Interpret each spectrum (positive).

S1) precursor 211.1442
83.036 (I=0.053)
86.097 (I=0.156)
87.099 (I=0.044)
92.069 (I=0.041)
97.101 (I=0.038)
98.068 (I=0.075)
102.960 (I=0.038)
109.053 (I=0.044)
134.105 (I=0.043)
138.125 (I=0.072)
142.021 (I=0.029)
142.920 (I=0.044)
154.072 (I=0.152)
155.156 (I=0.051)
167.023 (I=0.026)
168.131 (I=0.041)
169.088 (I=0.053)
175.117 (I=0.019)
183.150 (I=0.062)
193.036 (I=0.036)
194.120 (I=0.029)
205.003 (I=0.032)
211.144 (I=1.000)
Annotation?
Tentatively Cyclo(proline-leucine), CC(C)CC1NC(=O)C2CCCN2C1=O or a related isomer (C11H18N2O2, [M+H]+). It comes off at 2.4 min.

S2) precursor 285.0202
92.049 (I=0.054) [C6H6N+]
108.045 (I=0.234)
130.016 (I=0.075) [C4H5ClN3+]
156.011 (I=1.000) [C6H6NO2S+]
157.012 (I=0.110)
283.111 (I=0.048)
285.018 (I=0.188) [C10H10ClN4O2S+ (precursor)]
Which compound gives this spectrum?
[M+H]+ of C10H9ClN4O2S, probably Sulfachloropyridazine, Nc1ccc(S(=O)(=O)Nc2ccc(Cl)nn2)cc1. A better scan would help confirm this. It comes off at 2.4 min.
Structure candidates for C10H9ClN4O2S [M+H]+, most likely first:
Sulfachloropyridazine, Nc1ccc(S(=O)(=O)Nc2ccc(Cl)nn2)cc1: 0.77
Sulfaclozine, Nc1ccc(S(=O)(=O)Nc2cncc(Cl)n2)cc1: 0.10
not listed: 0.13

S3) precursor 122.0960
77.068 (I=0.049)
79.053 (I=0.182) [C6H7+ loss of C2H5N]
95.049 (I=0.320)
97.028 (I=0.178)
101.004 (I=0.111)
103.056 (I=0.111)
105.070 (I=1.000) [C8H9+ loss of NH3]
106.047 (I=0.089)
110.012 (I=0.107)
119.014 (I=0.116)
122.096 (I=0.196) [C8H12N+ (precursor)]
Annotation?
Ion formula C8H12N+; adduct and structure open. A better scan would help confirm this. It comes off at 2.1 min.

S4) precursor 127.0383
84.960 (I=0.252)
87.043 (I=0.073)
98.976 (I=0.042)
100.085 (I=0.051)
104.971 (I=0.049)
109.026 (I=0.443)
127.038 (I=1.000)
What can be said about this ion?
Ion formula C6H7O3+; adduct and structure open. A better scan would help confirm this. It comes off at 2.1 min.

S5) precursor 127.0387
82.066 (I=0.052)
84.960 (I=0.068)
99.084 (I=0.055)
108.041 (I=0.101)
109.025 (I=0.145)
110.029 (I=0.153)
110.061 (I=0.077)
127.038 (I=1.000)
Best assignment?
Tentative composition C6H7O3+. A better scan would help confirm this. It comes off at 2.5 min.

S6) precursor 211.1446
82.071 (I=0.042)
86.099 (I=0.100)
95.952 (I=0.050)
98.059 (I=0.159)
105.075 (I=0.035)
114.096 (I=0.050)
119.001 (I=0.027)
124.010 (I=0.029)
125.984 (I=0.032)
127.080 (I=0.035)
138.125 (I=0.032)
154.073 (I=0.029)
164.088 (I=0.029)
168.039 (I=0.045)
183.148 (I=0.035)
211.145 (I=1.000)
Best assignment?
Tentatively Cyclo(proline-leucine), CC(C)CC1NC(=O)C2CCCN2C1=O or a related isomer (C11H18N2O2, [M+H]+). It comes off at 2.3 min.

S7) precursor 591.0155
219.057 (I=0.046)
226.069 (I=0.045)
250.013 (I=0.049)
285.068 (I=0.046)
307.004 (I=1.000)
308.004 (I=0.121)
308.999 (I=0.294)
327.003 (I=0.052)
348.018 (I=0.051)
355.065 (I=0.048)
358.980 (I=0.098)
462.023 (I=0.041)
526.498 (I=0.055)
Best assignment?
Ion formula C20H18Cl2N8NaO4S2+; adduct and structure open. A better scan would help confirm this. It comes off at 2.5 min.

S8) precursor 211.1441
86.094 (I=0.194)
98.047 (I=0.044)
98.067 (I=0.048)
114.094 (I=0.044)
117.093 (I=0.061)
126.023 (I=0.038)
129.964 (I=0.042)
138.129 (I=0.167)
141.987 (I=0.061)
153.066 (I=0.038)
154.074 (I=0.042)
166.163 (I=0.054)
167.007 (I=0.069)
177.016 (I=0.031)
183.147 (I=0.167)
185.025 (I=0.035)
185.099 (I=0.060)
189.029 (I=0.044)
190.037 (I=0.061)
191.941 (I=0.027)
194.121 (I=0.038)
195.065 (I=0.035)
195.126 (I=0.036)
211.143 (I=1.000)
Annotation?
Ion formula C11H19N2O2+; adduct and structure open. It comes off at 2.3 min.

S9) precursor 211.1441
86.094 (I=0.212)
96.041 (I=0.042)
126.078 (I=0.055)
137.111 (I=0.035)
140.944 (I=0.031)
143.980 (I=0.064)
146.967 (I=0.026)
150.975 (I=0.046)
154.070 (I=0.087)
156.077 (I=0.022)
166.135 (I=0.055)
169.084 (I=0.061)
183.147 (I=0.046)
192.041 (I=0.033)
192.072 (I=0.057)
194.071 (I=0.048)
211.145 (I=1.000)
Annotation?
Ion C11H19N2O2+, likely [M+H]+ of C11H18N2O2; structure open. It comes off at 2.3 min.

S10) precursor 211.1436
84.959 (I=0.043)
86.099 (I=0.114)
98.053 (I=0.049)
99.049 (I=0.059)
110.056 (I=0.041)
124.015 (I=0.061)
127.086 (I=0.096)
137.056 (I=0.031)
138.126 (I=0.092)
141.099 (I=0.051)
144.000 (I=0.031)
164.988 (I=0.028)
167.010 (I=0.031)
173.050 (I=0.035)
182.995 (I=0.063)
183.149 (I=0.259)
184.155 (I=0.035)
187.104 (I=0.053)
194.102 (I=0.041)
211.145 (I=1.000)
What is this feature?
Ion C11H19N2O2+, likely [M+H]+ of C11H18N2O2; structure open. It comes off at 2.3 min.

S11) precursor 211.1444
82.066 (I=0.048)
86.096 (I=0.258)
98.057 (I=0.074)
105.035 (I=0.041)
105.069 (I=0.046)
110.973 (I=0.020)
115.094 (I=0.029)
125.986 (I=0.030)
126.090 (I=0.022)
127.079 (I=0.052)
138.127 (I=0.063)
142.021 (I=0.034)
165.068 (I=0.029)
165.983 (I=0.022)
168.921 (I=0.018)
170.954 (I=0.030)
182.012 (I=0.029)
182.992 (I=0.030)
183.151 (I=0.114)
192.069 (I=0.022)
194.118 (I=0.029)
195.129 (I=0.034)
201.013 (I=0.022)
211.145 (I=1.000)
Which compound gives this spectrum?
Ion formula C11H19N2O2+; adduct and structure open. It comes off at 2.2 min.

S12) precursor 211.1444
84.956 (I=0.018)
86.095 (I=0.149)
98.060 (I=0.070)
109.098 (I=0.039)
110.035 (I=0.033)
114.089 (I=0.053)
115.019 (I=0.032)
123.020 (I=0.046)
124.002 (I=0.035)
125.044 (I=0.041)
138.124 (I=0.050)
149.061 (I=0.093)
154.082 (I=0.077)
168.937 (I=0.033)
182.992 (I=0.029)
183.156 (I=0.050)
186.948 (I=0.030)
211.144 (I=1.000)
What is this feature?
Tentative composition C11H19N2O2+. It comes off at 2.4 min.

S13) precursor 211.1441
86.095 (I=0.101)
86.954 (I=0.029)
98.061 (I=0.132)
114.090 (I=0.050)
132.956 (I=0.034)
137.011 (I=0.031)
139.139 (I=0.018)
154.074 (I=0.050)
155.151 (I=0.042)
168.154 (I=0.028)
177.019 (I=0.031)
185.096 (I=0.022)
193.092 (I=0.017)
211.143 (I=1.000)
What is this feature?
Tentatively Cyclo(proline-leucine), CC(C)CC1NC(=O)C2CCCN2C1=O or a related isomer (C11H18N2O2, [M+H]+). It comes off at 2.3 min.

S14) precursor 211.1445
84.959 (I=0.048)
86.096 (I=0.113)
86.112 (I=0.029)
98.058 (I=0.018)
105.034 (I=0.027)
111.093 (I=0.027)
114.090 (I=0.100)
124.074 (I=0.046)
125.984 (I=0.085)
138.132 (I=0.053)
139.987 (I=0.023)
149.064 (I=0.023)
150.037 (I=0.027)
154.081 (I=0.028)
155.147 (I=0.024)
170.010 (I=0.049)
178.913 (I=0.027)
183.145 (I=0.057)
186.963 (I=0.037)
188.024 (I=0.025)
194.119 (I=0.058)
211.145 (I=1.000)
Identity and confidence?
Ion C11H19N2O2+, likely [M+H]+ of C11H18N2O2; structure open. It comes off at 2.2 min.

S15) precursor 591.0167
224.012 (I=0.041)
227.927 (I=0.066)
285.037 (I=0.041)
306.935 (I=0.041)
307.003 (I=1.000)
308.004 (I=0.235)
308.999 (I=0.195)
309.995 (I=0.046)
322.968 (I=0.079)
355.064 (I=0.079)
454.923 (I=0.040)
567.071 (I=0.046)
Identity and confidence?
Ion formula C20H18Cl2N8NaO4S2+; adduct and structure open. A better scan would help confirm this. It comes off at 2.5 min.

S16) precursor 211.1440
84.961 (I=0.048)
86.095 (I=0.227) [C5H12N+]
97.096 (I=0.068)
98.060 (I=0.070) [C5H8NO+]
111.043 (I=0.100) [C6H7O2+]
114.091 (I=0.149) [C6H12NO+ loss of C5H7NO]
125.988 (I=0.052)
127.077 (I=0.056)
137.103 (I=0.046)
137.966 (I=0.044)
150.953 (I=0.050)
165.993 (I=0.038)
166.129 (I=0.068)
171.112 (I=0.038) [C8H15N2O2+ loss of C3H4]
183.150 (I=0.100) [C10H19N2O+ loss of CO]
190.016 (I=0.030)
196.141 (I=0.054)
197.067 (I=0.038)
201.010 (I=0.060)
211.144 (I=1.000) [C11H19N2O2+ (precursor)]
Annotation?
Ion C11H19N2O2+, likely [M+H]+ of C11H18N2O2; structure open. It comes off at 2.4 min.
Structure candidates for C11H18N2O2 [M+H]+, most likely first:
Cyclo(proline-leucine), CC(C)CC1NC(=O)C2CCCN2C1=O: 0.18
not listed: 0.82

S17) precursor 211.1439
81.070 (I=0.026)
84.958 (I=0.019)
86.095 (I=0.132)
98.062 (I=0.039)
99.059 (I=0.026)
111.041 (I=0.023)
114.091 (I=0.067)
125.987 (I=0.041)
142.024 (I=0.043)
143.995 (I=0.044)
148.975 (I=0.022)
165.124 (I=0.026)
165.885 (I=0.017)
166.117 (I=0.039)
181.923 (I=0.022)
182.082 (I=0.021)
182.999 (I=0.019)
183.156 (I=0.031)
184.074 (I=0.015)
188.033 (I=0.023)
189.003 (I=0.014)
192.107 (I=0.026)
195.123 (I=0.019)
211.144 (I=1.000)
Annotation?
Ion C11H19N2O2+, likely [M+H]+ of C11H18N2O2; structure open. It comes off at 2.3 min.

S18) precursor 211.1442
86.059 (I=0.032) [C4H8NO+]
86.097 (I=0.132) [C5H12N+]
98.052 (I=0.036)
99.082 (I=0.047)
111.043 (I=0.026) [C6H7O2+]
115.999 (I=0.037)
125.986 (I=0.037)
130.065 (I=0.029) [C9H8N+ loss of C2H11NO2]
131.937 (I=0.036)
142.088 (I=0.019)
153.074 (I=0.027)
154.073 (I=0.129) [C7H10N2O2+•]
155.080 (I=0.020) [C7H11N2O2+ loss of C4H8]
155.092 (I=0.025)
155.154 (I=0.022) [C9H19N2+ loss of C2O2]
165.979 (I=0.022)
170.012 (I=0.032)
175.116 (I=0.014)
175.138 (I=0.035)
183.148 (I=0.040) [C10H19N2O+ loss of CO]
195.122 (I=0.021)
206.021 (I=0.025)
211.143 (I=1.000) [C11H19N2O2+ (precursor)]
Best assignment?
Tentative composition C11H19N2O2+. It comes off at 2.4 min.
Structure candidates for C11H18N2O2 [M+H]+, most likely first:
Cyclo(proline-leucine), CC(C)CC1NC(=O)C2CCCN2C1=O: 0.07
CCCCC1NC(=O)C2CCCN2C1=O: 0.05
not listed: 0.88

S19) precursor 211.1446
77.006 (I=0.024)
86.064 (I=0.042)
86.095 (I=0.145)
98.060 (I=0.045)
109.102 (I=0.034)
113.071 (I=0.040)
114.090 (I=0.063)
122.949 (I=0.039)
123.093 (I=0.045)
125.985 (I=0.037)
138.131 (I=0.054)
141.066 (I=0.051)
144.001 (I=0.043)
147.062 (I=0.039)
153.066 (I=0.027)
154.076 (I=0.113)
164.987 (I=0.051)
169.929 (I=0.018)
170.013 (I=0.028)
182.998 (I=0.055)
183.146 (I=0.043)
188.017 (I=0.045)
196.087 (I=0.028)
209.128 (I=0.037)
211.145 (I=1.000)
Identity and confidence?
Tentatively Cyclo(proline-leucine), CC(C)CC1NC(=O)C2CCCN2C1=O or a related isomer (C11H18N2O2, [M+H]+). It comes off at 2.4 min.

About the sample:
MS platform: maXis
Run type: blank
Method: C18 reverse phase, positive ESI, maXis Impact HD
Study: HMP cultures full set
Accession: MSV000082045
